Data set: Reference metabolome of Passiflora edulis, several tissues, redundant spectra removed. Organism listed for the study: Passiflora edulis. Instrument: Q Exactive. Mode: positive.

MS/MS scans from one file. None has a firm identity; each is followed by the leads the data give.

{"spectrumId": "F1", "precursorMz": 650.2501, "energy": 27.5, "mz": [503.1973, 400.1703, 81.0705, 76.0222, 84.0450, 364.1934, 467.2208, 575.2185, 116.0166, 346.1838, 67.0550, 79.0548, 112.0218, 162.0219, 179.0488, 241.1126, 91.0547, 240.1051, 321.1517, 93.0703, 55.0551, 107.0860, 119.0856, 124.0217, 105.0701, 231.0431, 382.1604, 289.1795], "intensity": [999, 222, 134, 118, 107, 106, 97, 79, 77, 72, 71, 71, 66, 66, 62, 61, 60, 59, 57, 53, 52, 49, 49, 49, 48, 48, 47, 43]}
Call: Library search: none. Formula: undetermined. By mass alone: 93.0703 C7H9+, 91.0547 C7H7+, 84.0450 C4H6NO+, 81.0705 C6H9+, 79.0548 C6H7+.

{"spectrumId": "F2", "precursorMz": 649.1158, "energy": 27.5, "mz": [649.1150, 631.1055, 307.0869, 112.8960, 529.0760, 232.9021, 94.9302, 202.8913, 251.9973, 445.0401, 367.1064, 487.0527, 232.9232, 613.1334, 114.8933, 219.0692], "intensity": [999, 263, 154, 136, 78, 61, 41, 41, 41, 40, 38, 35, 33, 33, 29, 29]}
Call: Tentative composition C30H26NaO15+.

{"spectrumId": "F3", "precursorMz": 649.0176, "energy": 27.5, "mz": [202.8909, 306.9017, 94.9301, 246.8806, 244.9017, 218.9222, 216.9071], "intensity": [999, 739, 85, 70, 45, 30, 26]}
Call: Reads as inorganic or metal-containing ion.

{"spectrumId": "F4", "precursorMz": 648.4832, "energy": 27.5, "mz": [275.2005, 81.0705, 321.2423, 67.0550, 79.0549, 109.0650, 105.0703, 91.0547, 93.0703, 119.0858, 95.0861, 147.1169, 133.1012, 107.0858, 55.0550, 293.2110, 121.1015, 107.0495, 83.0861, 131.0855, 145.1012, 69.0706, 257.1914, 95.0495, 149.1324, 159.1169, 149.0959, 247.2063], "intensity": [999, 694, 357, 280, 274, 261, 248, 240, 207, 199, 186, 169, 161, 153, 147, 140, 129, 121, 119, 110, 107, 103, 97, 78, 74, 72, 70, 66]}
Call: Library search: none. Ranked ion formulas (unconfirmed): C38H66NO7+ (85% of fragment height). If right, neutral C38H65NO7, [M+H]+. Under C38H66NO7+: fragments: 321.2423 C20H33O3+, 293.2110 C18H29O3+, 275.2005 C18H27O2+, 257.1914 C18H25O+, 247.2063 C17H27O+, 159.1169 C12H15+, 149.1324 C11H17+, 149.0959 C10H13O+, 147.1169 C11H15+, 145.1012 C11H13+, 133.1012 C10H13+, 131.0855 C10H11+, 121.1015 C9H13+, 119.0858 C9H11+, 109.0650 C7H9O+, 107.0858 C8H11+, 107.0495 C7H7O+, 105.0703 C8H9+, 95.0861 C7H11+, 95.0495 C6H7O+, 93.0703 C7H9+, 91.0547 C7H7+, 83.0861 C6H11+, 81.0705 C6H9+, 79.0549 C6H7+, 69.0706 C5H9+, 67.0550 C5H7+, 55.0550 C4H7+.

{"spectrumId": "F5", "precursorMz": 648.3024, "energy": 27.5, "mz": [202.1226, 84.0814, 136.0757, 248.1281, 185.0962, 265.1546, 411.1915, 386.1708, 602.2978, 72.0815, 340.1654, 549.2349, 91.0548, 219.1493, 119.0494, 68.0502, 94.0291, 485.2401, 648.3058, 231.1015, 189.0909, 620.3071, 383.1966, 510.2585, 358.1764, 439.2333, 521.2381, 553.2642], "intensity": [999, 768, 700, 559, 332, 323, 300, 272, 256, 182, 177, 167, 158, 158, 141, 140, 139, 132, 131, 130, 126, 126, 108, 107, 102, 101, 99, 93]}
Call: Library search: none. Formula: undetermined. Neutral losses: CH2O2 to 602.2978. By mass alone: 136.0757 C8H10NO+, 94.0291 C5H4NO+, 91.0548 C7H7+, 84.0814 C5H10N+.

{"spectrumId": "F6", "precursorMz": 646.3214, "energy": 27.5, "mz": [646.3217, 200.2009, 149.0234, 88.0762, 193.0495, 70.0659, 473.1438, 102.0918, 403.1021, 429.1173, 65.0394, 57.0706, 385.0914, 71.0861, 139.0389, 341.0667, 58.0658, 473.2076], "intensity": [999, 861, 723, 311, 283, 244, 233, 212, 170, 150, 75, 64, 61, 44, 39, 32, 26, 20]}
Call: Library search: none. Formula: undetermined. By mass alone: 102.0918 C5H12NO+, 88.0762 C4H10NO+, 71.0861 C5H11+.

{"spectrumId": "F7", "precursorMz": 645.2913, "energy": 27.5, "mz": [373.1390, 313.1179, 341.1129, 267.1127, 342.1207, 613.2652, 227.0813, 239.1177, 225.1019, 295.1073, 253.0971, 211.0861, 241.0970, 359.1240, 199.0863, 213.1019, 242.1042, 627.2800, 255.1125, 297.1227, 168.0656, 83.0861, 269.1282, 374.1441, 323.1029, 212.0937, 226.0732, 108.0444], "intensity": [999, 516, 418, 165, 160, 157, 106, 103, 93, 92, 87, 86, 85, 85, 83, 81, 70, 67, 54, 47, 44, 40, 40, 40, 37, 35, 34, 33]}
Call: Likely formula C35H40N4O8 ([M+H]+, ion C35H41N4O8+).
Annotated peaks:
m/z 83.0861 C6H11+
m/z 168.0656 C8H10NO3+
m/z 199.0863 C12H11N2O+
m/z 211.0861 C13H11N2O+
m/z 213.1019 C13H13N2O+
m/z 225.1019 C14H13N2O+
m/z 227.0813 C13H11N2O2+
m/z 239.1177 C15H15N2O+
m/z 241.0970 C14H13N2O2+
m/z 253.0971 C15H13N2O2+
m/z 255.1125 C15H15N2O2+
m/z 267.1127 C16H15N2O2+
m/z 269.1282 C16H17N2O2+
m/z 313.1179 C17H17N2O4+
m/z 341.1129 C18H17N2O5+
m/z 359.1240 C18H19N2O6+
m/z 613.2652 C34H37N4O7+ (CH4O lost)

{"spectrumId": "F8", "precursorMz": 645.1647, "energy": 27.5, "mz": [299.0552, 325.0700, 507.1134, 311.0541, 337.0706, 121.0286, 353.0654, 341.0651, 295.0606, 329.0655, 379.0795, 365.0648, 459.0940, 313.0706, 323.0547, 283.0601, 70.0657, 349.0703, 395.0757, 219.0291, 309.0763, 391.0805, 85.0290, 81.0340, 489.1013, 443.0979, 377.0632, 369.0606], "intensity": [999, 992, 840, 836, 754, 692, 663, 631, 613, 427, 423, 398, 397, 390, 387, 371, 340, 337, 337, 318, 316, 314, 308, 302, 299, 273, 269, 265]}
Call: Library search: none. Ranked ion formulas (unconfirmed): C21H34N4O17P+ (100% of fragment height). By mass alone: 85.0290 C4H5O2+, 81.0340 C5H5O+, 70.0657 C4H8N+.

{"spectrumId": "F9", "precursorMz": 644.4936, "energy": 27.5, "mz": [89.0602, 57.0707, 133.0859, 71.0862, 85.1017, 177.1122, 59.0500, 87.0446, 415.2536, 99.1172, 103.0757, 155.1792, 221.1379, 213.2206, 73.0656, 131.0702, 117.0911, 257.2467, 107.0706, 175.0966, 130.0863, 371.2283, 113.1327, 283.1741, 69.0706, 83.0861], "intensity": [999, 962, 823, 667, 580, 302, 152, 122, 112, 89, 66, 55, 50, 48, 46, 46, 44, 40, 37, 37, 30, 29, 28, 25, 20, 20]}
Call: [M+NH4]+ of C32H66O11; a weak lead is CCCCCCCCCCCCOCCOCCOCCOCCOCCOCCOCCOCCOCCOCCO or something close to it.
Candidates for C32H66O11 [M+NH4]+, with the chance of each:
CCCCCCCCCCCCOCCOCCOCCOCCOCCOCCOCCOCCOCCOCCO (0.53)
something else (0.47)
Annotated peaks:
m/z 57.0707 C4H9+
m/z 59.0500 C3H7O+
m/z 71.0862 C5H11+
m/z 73.0656 C4H9O+
m/z 85.1017 C6H13+
m/z 87.0446 C4H7O2+
m/z 89.0602 C4H9O2+
m/z 99.1172 C7H15+
m/z 103.0757 C5H11O2+
m/z 117.0911 C6H13O2+
m/z 131.0702 C6H11O3+
m/z 133.0859 C6H13O3+
m/z 155.1792 C11H23+
m/z 177.1122 C8H17O4+
m/z 221.1379 C10H21O5+
m/z 415.2536 C18H39O10+

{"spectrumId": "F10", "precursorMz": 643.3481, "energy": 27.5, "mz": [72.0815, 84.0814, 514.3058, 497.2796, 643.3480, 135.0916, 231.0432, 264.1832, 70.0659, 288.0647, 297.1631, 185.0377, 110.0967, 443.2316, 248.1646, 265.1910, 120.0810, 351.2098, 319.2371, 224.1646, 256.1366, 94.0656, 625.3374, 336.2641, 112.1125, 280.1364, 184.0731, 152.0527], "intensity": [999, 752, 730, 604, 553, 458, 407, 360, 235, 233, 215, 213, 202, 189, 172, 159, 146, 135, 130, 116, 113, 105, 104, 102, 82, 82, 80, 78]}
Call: Tentative composition C37H47N4O6+.
Annotated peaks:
m/z 70.0659 C4H8N+
m/z 72.0815 C4H10N+
m/z 84.0814 C5H10N+
m/z 94.0656 C6H8N+
m/z 110.0967 C7H12N+
m/z 112.1125 C7H14N+
m/z 120.0810 C8H10N+
m/z 135.0916 C8H11N2+
m/z 224.1646 C13H22NO2+
m/z 248.1646 C15H22NO2+
m/z 264.1832 C15H24N2O2+•
m/z 265.1910 C15H25N2O2+
m/z 443.2316 C25H33NO6+•
m/z 497.2796 C32H37N2O3+ (C5H10N2O3 lost)
m/z 514.3058 C29H42N2O6+•
m/z 643.3480 precursor

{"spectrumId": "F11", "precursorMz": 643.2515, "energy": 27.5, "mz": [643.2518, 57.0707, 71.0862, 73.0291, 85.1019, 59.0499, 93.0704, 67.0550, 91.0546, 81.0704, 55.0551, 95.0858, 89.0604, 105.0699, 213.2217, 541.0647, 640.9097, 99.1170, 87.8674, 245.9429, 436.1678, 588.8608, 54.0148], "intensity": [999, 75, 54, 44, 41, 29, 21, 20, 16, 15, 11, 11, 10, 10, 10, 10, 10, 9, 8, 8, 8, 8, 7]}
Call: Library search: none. Formula: undetermined. By mass alone: 105.0699 C8H9+, 99.1170 C7H15+, 95.0858 C7H11+, 93.0704 C7H9+, 91.0546 C7H7+, 81.0704 C6H9+.

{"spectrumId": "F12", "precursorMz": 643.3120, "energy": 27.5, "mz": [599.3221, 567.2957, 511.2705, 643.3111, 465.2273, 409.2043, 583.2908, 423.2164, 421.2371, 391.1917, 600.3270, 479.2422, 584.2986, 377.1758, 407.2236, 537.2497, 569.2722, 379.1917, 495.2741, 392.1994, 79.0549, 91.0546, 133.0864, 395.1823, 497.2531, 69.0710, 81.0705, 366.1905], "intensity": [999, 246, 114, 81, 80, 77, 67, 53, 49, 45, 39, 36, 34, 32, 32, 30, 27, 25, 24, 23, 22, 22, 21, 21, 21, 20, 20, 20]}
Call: Tentative composition C36H43N4O7+.

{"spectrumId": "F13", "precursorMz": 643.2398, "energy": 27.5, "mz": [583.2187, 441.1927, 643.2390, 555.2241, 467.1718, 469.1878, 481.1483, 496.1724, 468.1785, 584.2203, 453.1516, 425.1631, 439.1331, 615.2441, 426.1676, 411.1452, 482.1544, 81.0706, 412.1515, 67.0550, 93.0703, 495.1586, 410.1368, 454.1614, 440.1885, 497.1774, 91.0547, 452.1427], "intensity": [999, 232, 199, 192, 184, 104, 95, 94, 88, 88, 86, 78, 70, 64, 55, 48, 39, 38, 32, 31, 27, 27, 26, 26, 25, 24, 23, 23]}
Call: Tentative composition C34H35N4O9+.
Annotated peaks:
m/z 426.1676 C22H24N3O6+
m/z 439.1331 C31H19O3+
m/z 496.1724 C25H26N3O8+ (C9H9NO lost)
m/z 555.2241 C31H31N4O6+ (C3H4O3 lost)
m/z 583.2187 C32H31N4O7+ (C2H4O2 lost)
m/z 643.2390 precursor

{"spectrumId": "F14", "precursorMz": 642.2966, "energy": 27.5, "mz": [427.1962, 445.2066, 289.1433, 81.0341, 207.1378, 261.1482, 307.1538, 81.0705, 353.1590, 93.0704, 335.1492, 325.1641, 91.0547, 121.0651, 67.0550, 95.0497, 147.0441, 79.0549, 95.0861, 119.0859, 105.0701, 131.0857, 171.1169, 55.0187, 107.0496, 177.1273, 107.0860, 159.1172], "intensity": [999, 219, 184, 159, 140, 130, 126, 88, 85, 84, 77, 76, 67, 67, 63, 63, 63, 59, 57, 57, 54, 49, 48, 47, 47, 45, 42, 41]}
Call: Likely formula C27H44O16 ([M+NH4]+, ion C27H48NO16+). Some main peaks are unassigned, so the spectrum may be mixed.

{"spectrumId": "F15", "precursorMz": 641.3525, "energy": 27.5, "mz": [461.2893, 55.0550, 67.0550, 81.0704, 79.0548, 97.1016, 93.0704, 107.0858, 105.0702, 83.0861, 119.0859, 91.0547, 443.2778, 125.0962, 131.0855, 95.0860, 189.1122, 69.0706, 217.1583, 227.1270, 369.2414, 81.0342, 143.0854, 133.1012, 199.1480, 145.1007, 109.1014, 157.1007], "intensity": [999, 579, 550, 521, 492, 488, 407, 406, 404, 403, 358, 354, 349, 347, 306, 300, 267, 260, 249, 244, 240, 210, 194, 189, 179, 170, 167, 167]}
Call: The ion is C33H53O12+.
Annotated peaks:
m/z 55.0550 C4H7+
m/z 67.0550 C5H7+
m/z 69.0706 C5H9+
m/z 79.0548 C6H7+
m/z 81.0342 C5H5O+
m/z 81.0704 C6H9+
m/z 83.0861 C6H11+
m/z 91.0547 C7H7+
m/z 93.0704 C7H9+
m/z 95.0860 C7H11+
m/z 97.1016 C7H13+
m/z 105.0702 C8H9+
m/z 107.0858 C8H11+
m/z 109.1014 C8H13+
m/z 119.0859 C9H11+
m/z 125.0962 C8H13O+
m/z 131.0855 C10H11+
m/z 133.1012 C10H13+
m/z 143.0854 C11H11+
m/z 145.1007 C11H13+
m/z 157.1007 C12H13+
m/z 189.1122 C9H17O4+
m/z 199.1480 C15H19+
m/z 217.1583 C15H21O+

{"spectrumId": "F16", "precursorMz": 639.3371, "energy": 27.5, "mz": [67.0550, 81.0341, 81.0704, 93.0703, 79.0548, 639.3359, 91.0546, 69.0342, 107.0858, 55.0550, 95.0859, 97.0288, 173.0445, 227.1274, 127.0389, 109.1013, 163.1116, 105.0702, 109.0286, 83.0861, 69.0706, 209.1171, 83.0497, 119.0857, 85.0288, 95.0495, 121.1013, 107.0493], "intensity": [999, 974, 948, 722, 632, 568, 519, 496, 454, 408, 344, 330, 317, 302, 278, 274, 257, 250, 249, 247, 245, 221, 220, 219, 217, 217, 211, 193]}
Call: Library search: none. Formula: undetermined. By mass alone: 127.0389 C6H7O3+, 121.1013 C9H13+, 119.0857 C9H11+, 109.1013 C8H13+, 109.0286 C6H5O2+, 107.0858 C8H11+, 107.0493 C7H7O+, 105.0702 C8H9+, 97.0288 C5H5O2+, 95.0859 C7H11+, 95.0495 C6H7O+, 93.0703 C7H9+, 91.0546 C7H7+, 85.0288 C4H5O2+, 83.0861 C6H11+, 83.0497 C5H7O+, 81.0704 C6H9+, 81.0341 C5H5O+, 79.0548 C6H7+.

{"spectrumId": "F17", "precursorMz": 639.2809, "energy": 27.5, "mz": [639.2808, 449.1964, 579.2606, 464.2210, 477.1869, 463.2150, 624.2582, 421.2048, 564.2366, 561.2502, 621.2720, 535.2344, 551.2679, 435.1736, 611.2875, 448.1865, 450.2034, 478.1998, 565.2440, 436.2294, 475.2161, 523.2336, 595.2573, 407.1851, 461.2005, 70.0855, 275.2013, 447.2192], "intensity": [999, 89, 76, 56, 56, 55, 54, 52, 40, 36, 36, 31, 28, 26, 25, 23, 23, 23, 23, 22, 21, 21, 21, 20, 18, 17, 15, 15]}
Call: Likely formula C36H38N4O7 ([M+H]+, ion C36H39N4O7+).
Annotated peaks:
m/z 275.2013 C18H27O2+
m/z 421.2048 C29H27NO2+•
m/z 447.2192 C29H27N4O+ (C7H12O6 lost)
m/z 448.1865 C25H26N3O5+ (C11H13NO2 lost)
m/z 449.1964 C27H29O6+ (C9H10N4O lost)
m/z 450.2034 C25H28N3O5+ (C11H11NO2 lost)
m/z 461.2005 C31H27NO3+•
m/z 475.2161 C32H29NO3+•
m/z 523.2336 C31H31N4O4+ (C5H8O3 lost)
m/z 535.2344 C32H31N4O4+ (C4H8O3 lost)
m/z 561.2502 C34H33N4O4+ (C2H6O3 lost)
m/z 564.2366 C33H32N4O5+•
m/z 565.2440 C33H33N4O5+ (C3H6O2 lost)
m/z 579.2606 C34H35N4O5+ (C2H4O2 lost)
m/z 595.2573 C34H35N4O6+ (C2H4O lost)
m/z 611.2875 C35H39N4O6+ (CO lost)
m/z 621.2720 C36H37N4O6+ (H2O lost)
m/z 624.2582 C35H36N4O7+•
m/z 639.2808 precursor

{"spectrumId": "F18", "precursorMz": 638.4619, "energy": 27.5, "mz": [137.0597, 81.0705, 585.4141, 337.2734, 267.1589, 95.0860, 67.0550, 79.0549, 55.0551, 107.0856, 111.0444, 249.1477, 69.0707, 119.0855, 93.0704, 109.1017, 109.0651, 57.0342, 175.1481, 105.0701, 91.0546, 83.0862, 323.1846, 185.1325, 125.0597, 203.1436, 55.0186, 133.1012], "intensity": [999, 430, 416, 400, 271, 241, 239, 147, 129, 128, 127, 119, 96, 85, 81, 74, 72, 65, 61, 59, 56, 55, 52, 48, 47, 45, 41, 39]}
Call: Likely formula C36H60O8 ([M+NH4]+, ion C36H64NO8+).
Annotated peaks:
m/z 55.0186 C3H3O+
m/z 55.0551 C4H7+
m/z 57.0342 C3H5O+
m/z 67.0550 C5H7+
m/z 69.0707 C5H9+
m/z 79.0549 C6H7+
m/z 81.0705 C6H9+
m/z 83.0862 C6H11+
m/z 91.0546 C7H7+
m/z 93.0704 C7H9+
m/z 95.0860 C7H11+
m/z 105.0701 C8H9+
m/z 107.0856 C8H11+
m/z 109.0651 C7H9O+
m/z 109.1017 C8H13+
m/z 111.0444 C6H7O2+
m/z 119.0855 C9H11+
m/z 125.0597 C7H9O2+
m/z 137.0597 C8H9O2+
m/z 175.1481 C13H19+
m/z 185.1325 C14H17+
m/z 203.1436 C14H19O+
m/z 267.1589 C15H23O4+
m/z 337.2734 C21H37O3+

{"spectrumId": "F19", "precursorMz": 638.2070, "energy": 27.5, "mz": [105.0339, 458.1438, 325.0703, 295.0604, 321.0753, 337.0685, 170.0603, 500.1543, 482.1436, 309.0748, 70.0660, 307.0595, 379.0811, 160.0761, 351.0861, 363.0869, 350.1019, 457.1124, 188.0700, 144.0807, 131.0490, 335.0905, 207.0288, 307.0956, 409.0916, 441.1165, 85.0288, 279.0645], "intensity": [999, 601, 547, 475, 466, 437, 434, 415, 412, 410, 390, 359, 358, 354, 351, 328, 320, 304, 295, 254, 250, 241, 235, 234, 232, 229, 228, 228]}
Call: Tentative composition C29H36NO15+.
Annotated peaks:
m/z 85.0288 C4H5O2+
m/z 105.0339 C7H5O+
m/z 131.0490 C9H7O+
m/z 160.0761 C10H10NO+
m/z 170.0603 C11H8NO+
m/z 188.0700 C11H10NO2+
m/z 207.0288 C10H7O5+
m/z 295.0604 C17H11O5+
m/z 325.0703 C18H13O6+
m/z 351.0861 C20H15O6+
m/z 458.1438 C20H26O12+•
m/z 482.1436 C22H26O12+•
m/z 500.1543 C22H28O13+•
